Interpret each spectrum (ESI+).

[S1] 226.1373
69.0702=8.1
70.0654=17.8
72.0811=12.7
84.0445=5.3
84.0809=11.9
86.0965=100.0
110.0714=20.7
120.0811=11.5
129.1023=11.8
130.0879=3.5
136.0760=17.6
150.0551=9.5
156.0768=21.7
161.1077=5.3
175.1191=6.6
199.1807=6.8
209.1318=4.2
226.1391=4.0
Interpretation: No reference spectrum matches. Ranked ion formulas (unconfirmed): C11H20N3S+ 0.22. Small ions: 120.0811 C8H10N+, 86.0965 C5H12N+, 84.0809 C5H10N+, 72.0811 C4H10N+, 70.0654 C4H8N+, 69.0702 C5H9+. Elutes at 91 s.

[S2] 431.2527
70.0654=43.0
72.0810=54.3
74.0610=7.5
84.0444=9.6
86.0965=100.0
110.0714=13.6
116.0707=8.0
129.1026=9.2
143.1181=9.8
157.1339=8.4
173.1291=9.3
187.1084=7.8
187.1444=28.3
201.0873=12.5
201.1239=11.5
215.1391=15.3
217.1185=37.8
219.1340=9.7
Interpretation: Tentatively CCC(C)C(N)C(=O)NC(C)C(=O)NC(C(=O)NC(CCC(=O)O)C(=O)O)C(C)C or a related isomer (C19H34N4O7, [M+H]+). Elutes at 89 s.
Peaks:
70.0654: C4H8N+
72.0810: C4H10N+
74.0610: C3H8NO+
84.0444: C4H6NO+
86.0965: C5H12N+
110.0714: C5H8N3+
116.0707: C5H10NO2+
129.1026: C6H13N2O+
143.1181: C7H15N2O+
157.1339: C8H17N2O+
173.1291: C8H17N2O2+
187.1084: C8H15N2O3+
187.1444: C9H19N2O2+
201.0873: C8H13N2O4+
201.1239: C9H17N2O3+
215.1391: C10H19N2O3+
217.1185: C9H17N2O4+
219.1340: C9H19N2O4+

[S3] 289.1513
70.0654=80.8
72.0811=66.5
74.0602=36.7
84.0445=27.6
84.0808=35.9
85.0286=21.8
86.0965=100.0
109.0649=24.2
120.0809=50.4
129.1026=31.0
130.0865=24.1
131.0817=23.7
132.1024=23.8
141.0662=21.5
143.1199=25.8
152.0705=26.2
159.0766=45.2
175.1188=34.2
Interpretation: Ion C14H22N2NaO3+, likely [M+Na]+ of C14H22N2O3; structure open. This ion alone may not settle the call. Elutes at 85 s.
Peaks:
70.0654: C4H8N+
72.0811: C4H10N+
74.0602: C3H8NO+
84.0445: C4H6NO+
84.0808: C5H10N+
85.0286: C4H5O2+
86.0965: C5H12N+
109.0649: C7H9O+
120.0809: C8H10N+
129.1026: C6H13N2O+
130.0865: C6H12NO2+
131.0817: C5H11N2O2+
132.1024: C6H14NO2+
141.0662: C6H9N2O2+
152.0705: C8H10NO2+
159.0766: C6H11N2O3+

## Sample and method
Species: Mus musculus
Acquired on: Q-Exactive
Preparation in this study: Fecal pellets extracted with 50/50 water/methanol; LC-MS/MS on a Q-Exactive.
Medium: high-fat diet
Treatment: intermittent hypoxia (IHH)
Setting: In chamber
Time: collection 5
Latitude and longitude as deposited: 32.84 N, 117.26 W
Dose: 6 weeks
Extract: 50/50 water/methanol
Cage: 6
Genotype: LDLR knockout
Material: feces
Project: Mouse Fecal Metabolites
Accession: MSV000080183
